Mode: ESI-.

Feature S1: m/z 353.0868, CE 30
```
191.055	999 (C7H11O6- quinate)
179.034	185 (C9H7O4- caffeate)
173.044	170 (C7H9O5- from *C1CC(O)(C(=O)O)CC(O)C1O)
135.043	78 (C8H7O2- from *C=Cc1ccc(O)c(O)c1)
111.007	71 (C5H3O3-)
353.090	52
198.214	39
232.874	17
93.033	17
96.959	14
304.208	13
```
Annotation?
Likely Chlorogenic Acid, O=C(C=Cc1ccc(O)c(O)c1)OC1CC(O)(C(=O)O)CC(O)C1O (C16H18O9, [M-H]-). Likely class: Organooxygen compounds. Confidence 0.87. tR 603 s.
Possible structures for C16H18O9 [M-H]- (probability): Chlorogenic Acid, O=C(C=Cc1ccc(O)c(O)c1)OC1CC(O)(C(=O)O)CC(O)C1O (87%) | something else (13%)

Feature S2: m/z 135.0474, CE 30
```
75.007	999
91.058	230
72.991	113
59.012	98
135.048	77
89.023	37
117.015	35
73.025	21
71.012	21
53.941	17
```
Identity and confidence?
By mass alone: 59.012 C2H3O2-. The spectrum may be mixed. tR 605 s.

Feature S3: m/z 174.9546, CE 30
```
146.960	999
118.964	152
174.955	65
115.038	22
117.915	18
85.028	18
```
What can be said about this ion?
Reads as inorganic or metal-containing ion. A better scan would help confirm this. Confidence 0.78. tR 605 s.

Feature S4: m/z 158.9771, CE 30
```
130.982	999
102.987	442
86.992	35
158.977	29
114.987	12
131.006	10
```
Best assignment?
Reads as magnesium adduct ion (MgC3H3O6-). Confidence 0.86. tR 605 s.

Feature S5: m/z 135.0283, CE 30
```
75.007	999 (C2H3O3- (C2H4O2 lost))
91.058	612
135.029	398 (C4H7O5- (precursor))
118.860	76
```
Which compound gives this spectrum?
The ion is C4H7O5-. A better scan would help confirm this. Confidence 0.90. tR 606 s.

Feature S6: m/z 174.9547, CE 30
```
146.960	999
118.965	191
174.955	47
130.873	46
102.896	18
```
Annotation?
Reads as calcium adduct ion (CaC3H3O6-). Confidence 0.89. tR 609 s.

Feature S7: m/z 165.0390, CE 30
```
75.007	999 (C2H3O3- (C3H6O3 lost))
165.039	935 (C5H9O6- (precursor))
147.028	214 (C5H7O5- (H2O lost))
136.938	170
59.012	97 (C2H3O2- acetate or sugar cross-ring ion)
129.018	92 (C5H5O4- (2 H2O lost))
87.007	34
89.022	25
78.957	25
57.033	24
72.992	24
71.012	20
```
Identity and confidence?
Likely Xylonic acid, O=C(O)C(O)C(O)C(O)CO (C5H10O6, [M-H]-). Likely class: Organooxygen compounds. Confidence 0.76. tR 609 s.
Possible structures for C5H10O6 [M-H]- (probability): Xylonic acid, O=C(O)C(O)C(O)C(O)CO (76%) | something else (24%)

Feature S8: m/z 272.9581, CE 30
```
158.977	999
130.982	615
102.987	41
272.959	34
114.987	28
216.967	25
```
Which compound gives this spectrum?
Reads as inorganic or metal-containing ion. Confidence 0.80. tR 609 s.

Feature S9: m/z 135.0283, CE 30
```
75.007	999 (C2H3O3- (C2H4O2 lost))
91.058	534
135.029	296 (C4H7O5- (precursor))
```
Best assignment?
The ion is C4H7O5-. A better scan would help confirm this. Confidence 0.90. The spectrum may be mixed. tR 610 s.

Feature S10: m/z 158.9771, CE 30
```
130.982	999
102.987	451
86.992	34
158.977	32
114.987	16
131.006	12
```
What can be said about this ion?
Reads as magnesium adduct ion (MgC3H3O6-). Confidence 0.86. tR 612 s.

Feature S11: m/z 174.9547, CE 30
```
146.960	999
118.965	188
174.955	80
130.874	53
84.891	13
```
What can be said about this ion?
Reads as calcium adduct ion (CaC3H3O6-). Confidence 0.89. tR 612 s.

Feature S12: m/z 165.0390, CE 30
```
75.007	999 (C2H3O3- (C3H6O3 lost))
165.039	967 (C5H9O6- (precursor))
147.028	162 (C5H7O5- (H2O lost))
59.012	133 (C2H3O2- acetate or sugar cross-ring ion)
129.018	85 (C5H5O4- (2 H2O lost))
136.938	66
72.991	53 (C2HO3- (C3H8O3 lost))
85.028	49 (C4H5O2- (CH4O4 lost))
87.007	27
71.012	25
89.023	24
57.033	24
101.023	17
99.007	16
73.904	13
```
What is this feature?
Likely Xylonic acid, O=C(O)C(O)C(O)C(O)CO (C5H10O6, [M-H]-). Likely class: Organooxygen compounds. Confidence 0.78. tR 612 s.
Possible structures for C5H10O6 [M-H]- (probability): Xylonic acid, O=C(O)C(O)C(O)C(O)CO (78%) | something else (22%)

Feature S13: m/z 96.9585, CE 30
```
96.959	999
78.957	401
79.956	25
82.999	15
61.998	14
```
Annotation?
Reads as inorganic or metal-containing ion. Confidence 0.65. tR 612 s.

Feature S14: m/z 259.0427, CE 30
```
191.055	999 (C7H11O6- (CHNaO2 lost))
231.035	140
198.218	61
180.998	49 (C4H5O8- (C4H7Na lost))
195.013	29
85.028	12
51.941	12
```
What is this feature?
[M-H+HCOONa]- of C7H12O6; best candidate, uncertain: Quinic acid, O=C(O)C1(O)CC(O)C(O)C(O)C1. Likely class: Organooxygen compounds. Another ion of the same compound would help confirm this. Confidence 0.70. tR 612 s.

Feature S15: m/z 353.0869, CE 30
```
191.055	999 (C7H11O6-)
179.033	195 (C9H7O4-)
173.044	192 (C7H9O5-)
135.043	90 (C8H7O2-)
353.089	24
186.939	18
336.067	18
239.175	17
83.879	16
```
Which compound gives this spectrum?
[M-H]- of C16H18O9; best candidate, uncertain: Chlorogenic Acid, O=C(C=Cc1ccc(O)c(O)c1)OC1CC(O)(C(=O)O)CC(O)C1O. Likely class: Cinnamic acids and derivatives. Confidence 0.54. tR 612 s.
Possible structures for C16H18O9 [M-H]- (probability): Chlorogenic Acid, O=C(C=Cc1ccc(O)c(O)c1)OC1CC(O)(C(=O)O)CC(O)C1O (54%) | 1-Caffeoylquinic acid, O=C(C=Cc1ccc(O)c(O)c1)OC1(C(=O)O)CC(O)C(O)C(O)C1 (5%) | Cryptochlorogenic acid, O=C(C=Cc1ccc(O)c(O)c1)OC1C(O)CC(O)(C(=O)O)CC1O (5%) | something else (36%)

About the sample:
Mass spectrometer: Thermo Q Exactive Plus Orbitrap
Study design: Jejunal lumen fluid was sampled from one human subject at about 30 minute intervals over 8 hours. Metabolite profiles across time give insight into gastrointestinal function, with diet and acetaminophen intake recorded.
Run details: run type: pooled QC; method: HILIC, negative mode; material: Jejunum
Data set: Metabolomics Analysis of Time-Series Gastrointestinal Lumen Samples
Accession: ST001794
